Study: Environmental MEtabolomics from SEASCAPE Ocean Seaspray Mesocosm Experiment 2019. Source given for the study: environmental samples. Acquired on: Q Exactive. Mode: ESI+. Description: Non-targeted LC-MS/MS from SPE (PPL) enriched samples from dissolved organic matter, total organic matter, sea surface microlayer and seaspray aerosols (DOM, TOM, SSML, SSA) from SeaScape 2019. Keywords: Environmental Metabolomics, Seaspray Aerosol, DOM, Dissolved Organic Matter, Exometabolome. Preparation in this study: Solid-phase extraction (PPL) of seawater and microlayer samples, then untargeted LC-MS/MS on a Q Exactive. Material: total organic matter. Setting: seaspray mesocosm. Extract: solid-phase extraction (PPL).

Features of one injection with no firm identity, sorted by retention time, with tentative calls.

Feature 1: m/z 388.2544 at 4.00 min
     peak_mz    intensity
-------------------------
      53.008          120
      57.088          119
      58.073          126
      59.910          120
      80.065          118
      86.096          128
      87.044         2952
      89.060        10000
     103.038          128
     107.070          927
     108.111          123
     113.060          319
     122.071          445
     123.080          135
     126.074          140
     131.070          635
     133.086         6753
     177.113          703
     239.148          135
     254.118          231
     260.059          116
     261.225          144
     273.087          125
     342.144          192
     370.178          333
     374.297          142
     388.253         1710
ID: Likely Octaethylene glycol, OCCOCCOCCOCCOCCOCCOCCOCCO (C16H34O9, [M+NH4]+). Class: Organooxygen compounds. Confidence 0.90.
Peaks:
  87.044: C4H7O2+
  89.060: C4H9O2+
  107.070: C4H11O3+
  131.070: C6H11O3+
  133.086: C6H13O3+
  177.113: C8H17O4+
  388.253: C16H38NO9+ precursor
Chance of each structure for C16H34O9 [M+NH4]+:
  Octaethylene glycol, OCCOCCOCCOCCOCCOCCOCCOCCO 0.90
  not listed 0.10

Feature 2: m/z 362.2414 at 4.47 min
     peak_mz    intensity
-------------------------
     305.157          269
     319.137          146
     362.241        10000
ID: Composition C18H33N3NaO3+; not identified further. This ion alone may not settle the call.

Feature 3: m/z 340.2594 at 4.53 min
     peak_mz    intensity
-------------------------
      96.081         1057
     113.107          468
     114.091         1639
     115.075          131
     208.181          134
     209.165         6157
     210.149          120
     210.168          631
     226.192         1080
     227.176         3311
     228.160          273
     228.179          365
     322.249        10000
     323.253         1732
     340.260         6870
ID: Likely O=C1CCCCCNC(=O)CCCCCNC(=O)CCCCCN1 (C18H33N3O3, [M+H]+). Confidence 0.75.
Peaks:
  96.081: C6H10N+
  113.107: C6H13N2+
  114.091: C6H12NO+
  209.165: C12H21N2O+
  226.192: C12H24N3O+
  227.176: C12H23N2O2+
  322.249: C18H32N3O2+ (loss of H2O)
  340.260: C18H34N3O3+ precursor
Chance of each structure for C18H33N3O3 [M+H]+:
  O=C1CCCCCNC(=O)CCCCCNC(=O)CCCCCN1 0.75
  not listed 0.25

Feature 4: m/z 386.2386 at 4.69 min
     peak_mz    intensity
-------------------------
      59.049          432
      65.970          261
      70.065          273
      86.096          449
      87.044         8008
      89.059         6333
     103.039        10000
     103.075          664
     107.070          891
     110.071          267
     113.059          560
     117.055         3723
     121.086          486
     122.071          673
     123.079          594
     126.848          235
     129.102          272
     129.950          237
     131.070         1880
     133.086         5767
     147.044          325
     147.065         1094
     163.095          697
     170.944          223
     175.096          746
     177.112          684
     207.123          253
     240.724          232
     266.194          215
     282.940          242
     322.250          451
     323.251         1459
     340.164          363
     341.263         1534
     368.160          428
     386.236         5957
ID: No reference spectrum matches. Candidate ion formulas, none certain: C16H36NO9+ 0.50. If C16H36NO9+: fragments: 177.112 C8H17O4+, 175.096 C8H15O4+, 163.095 C7H15O4+, 147.065 C6H11O4+, 133.086 C6H13O3+, 131.070 C6H11O3+, 121.086 C5H13O3+, 117.055 C5H9O3+, 113.059 C6H9O2+, 107.070 C4H11O3+, 103.075 C5H11O2+, 103.039 C4H7O3+, 89.059 C4H9O2+, 87.044 C4H7O2+, 59.049 C3H7O+.

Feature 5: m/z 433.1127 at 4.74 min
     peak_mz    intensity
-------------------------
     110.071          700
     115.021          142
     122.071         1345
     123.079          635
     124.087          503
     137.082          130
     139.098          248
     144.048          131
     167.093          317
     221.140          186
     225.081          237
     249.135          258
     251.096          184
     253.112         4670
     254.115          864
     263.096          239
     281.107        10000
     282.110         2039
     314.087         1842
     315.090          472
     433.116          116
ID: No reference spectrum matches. Formula: undetermined. Low-mass fragments fit 124.087 C6H10N3+, 122.071 C6H8N3+, 110.071 C5H8N3+.

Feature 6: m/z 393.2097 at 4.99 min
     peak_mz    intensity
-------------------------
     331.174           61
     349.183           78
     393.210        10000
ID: Likely Octaethylene glycol, OCCOCCOCCOCCOCCOCCOCCOCCO or a close isomer (C16H34O9, [M+Na]+). Class: Organooxygen compounds. Confidence 0.72.
Peaks:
  349.183: C14H30NaO8+ (loss of C2H4O)
  393.210: C16H34NaO9+ precursor
Chance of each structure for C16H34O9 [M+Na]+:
  Octaethylene glycol, OCCOCCOCCOCCOCCOCCOCCOCCO 0.48
  not listed 0.52

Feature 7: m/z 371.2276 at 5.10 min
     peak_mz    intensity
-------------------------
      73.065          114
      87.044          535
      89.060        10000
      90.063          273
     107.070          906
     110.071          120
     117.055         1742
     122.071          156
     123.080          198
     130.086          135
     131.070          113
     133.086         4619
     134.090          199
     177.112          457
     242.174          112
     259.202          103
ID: Likely Octaethylene glycol, OCCOCCOCCOCCOCCOCCOCCOCCO (C16H34O9, [M+H]+). Confidence 0.76.
Peaks:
  87.044: C4H7O2+
  89.060: C4H9O2+
  107.070: C4H11O3+
  117.055: C5H9O3+
  133.086: C6H13O3+
  177.112: C8H17O4+
Chance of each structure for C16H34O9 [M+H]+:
  Octaethylene glycol, OCCOCCOCCOCCOCCOCCOCCOCCO 0.76
  not listed 0.24

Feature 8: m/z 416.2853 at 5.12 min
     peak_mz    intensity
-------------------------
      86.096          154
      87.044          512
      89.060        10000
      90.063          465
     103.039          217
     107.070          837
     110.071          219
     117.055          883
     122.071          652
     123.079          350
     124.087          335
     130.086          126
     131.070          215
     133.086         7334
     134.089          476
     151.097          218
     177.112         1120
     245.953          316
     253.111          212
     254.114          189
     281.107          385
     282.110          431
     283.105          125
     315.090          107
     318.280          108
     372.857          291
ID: Likely formula C18H38O9 ([M+NH4]+, ion C18H42NO9+). Confidence 0.95.
Peaks:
  87.044: C4H7O2+
  89.060: C4H9O2+
  107.070: C4H11O3+
  117.055: C5H9O3+
  133.086: C6H13O3+
  177.112: C8H17O4+
Chance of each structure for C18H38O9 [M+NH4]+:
  3,6,9,12,15,18,21,24-octaoxahexacosan-1-ol, CCOCCOCCOCCOCCOCCOCCOCCOCCO 0.22
  OCCOCCOCCOCCCCOCCOCCOCCOCCO 0.11
  not listed 0.67

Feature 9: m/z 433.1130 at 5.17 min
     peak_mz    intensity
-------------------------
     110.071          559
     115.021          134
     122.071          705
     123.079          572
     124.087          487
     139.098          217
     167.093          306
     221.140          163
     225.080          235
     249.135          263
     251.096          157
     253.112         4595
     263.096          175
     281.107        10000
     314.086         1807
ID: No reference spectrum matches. Candidate ion formulas, none certain: C14H21N6O8S+ 0.10. Low-mass fragments fit 122.071 C6H8N3+, 110.071 C5H8N3+.

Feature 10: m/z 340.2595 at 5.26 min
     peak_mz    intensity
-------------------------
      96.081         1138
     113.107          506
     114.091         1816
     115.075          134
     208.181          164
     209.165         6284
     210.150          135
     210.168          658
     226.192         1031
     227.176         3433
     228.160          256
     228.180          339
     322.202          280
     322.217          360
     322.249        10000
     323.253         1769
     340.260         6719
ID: Likely O=C1CCCCCNC(=O)CCCCCNC(=O)CCCCCN1 (C18H33N3O3, [M+H]+). Confidence 0.75.
Peaks:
  96.081: C6H10N+
  113.107: C6H13N2+
  114.091: C6H12NO+
  209.165: C12H21N2O+
  226.192: C12H24N3O+
  227.176: C12H23N2O2+
  322.249: C18H32N3O2+ (loss of H2O)
  340.260: C18H34N3O3+ precursor
Chance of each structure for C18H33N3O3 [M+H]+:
  O=C1CCCCCNC(=O)CCCCCNC(=O)CCCCCN1 0.75
  not listed 0.25

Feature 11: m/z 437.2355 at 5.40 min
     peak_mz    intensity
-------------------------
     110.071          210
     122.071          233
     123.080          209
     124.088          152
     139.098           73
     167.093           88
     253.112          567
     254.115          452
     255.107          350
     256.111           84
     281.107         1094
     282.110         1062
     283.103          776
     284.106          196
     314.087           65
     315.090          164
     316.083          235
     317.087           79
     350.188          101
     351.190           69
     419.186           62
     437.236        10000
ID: Ion formula probably C18H38NaO10+. A better scan would help confirm this.

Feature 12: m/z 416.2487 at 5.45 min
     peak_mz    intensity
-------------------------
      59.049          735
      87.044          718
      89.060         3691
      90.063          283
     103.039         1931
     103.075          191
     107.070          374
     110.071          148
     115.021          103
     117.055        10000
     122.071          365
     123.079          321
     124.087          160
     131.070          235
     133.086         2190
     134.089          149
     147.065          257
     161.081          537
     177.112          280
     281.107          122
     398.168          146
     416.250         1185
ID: Likely COC(=O)COCCOCCOCCOCCOCCOCCOCCO (C17H34O10, [M+NH4]+). Confidence 0.70.
Peaks:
  59.049: C3H7O+
  87.044: C4H7O2+
  89.060: C4H9O2+
  103.039: C4H7O3+
  117.055: C5H9O3+
  133.086: C6H13O3+
  161.081: C7H13O4+
  416.250: C17H38NO10+ precursor
Chance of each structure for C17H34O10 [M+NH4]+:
  COC(=O)COCCOCCOCCOCCOCCOCCOCCO 0.70
  O=C(O)CCOCCOCCOCCOCCOCCOCCOCCO 0.04
  not listed 0.26

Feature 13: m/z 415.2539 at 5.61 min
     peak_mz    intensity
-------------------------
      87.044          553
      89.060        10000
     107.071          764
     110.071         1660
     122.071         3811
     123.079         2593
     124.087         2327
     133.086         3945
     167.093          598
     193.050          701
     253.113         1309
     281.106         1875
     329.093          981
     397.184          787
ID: Likely Nonaethylene glycol, OCCOCCOCCOCCOCCOCCOCCOCCOCCO (C18H38O10, [M+H]+). Confidence 0.81.
Peaks:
  87.044: C4H7O2+
  89.060: C4H9O2+
  107.071: C4H11O3+
  133.086: C6H13O3+
  193.050: C10H9O4+
Chance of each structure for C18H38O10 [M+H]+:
  Nonaethylene glycol, OCCOCCOCCOCCOCCOCCOCCOCCOCCO 0.81
  not listed 0.19

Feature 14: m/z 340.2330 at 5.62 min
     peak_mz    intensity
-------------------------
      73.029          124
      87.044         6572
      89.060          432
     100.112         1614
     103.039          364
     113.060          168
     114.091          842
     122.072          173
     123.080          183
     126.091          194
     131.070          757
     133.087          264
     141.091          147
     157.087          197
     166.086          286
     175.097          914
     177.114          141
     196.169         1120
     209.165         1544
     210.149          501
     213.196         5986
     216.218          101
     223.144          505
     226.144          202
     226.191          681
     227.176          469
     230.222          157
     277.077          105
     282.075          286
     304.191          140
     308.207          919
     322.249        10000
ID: Ion formula probably C15H34NO7+. This ion alone may not settle the call.

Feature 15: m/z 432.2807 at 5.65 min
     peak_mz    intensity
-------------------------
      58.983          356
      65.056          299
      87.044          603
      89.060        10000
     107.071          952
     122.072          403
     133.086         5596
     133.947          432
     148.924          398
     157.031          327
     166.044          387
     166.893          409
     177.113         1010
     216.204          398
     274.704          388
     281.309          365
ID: Likely Nonaethylene glycol, OCCOCCOCCOCCOCCOCCOCCOCCOCCO (C18H38O10, [M+NH4]+). Confidence 0.84.
Peaks:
  87.044: C4H7O2+
  89.060: C4H9O2+
  107.071: C4H11O3+
  133.086: C6H13O3+
  177.113: C8H17O4+
Chance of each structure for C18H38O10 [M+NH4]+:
  Nonaethylene glycol, OCCOCCOCCOCCOCCOCCOCCOCCOCCO 0.84
  not listed 0.16

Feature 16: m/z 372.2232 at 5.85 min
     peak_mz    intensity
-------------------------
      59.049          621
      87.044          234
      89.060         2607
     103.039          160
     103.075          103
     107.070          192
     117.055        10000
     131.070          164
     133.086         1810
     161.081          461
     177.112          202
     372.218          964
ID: Likely COC(=O)COCCOCCOCCOCCOCCOCCO (C15H30O9, [M+NH4]+). Confidence 0.73.
Peaks:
  59.049: C3H7O+
  89.060: C4H9O2+
  117.055: C5H9O3+
  133.086: C6H13O3+
  161.081: C7H13O4+
  372.218: C15H34NO9+ precursor
Chance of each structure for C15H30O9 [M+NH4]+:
  COC(=O)COCCOCCOCCOCCOCCOCCO 0.73
  O=C(O)CCOCCOCCOCCOCCOCCOCCO 0.05
  not listed 0.22
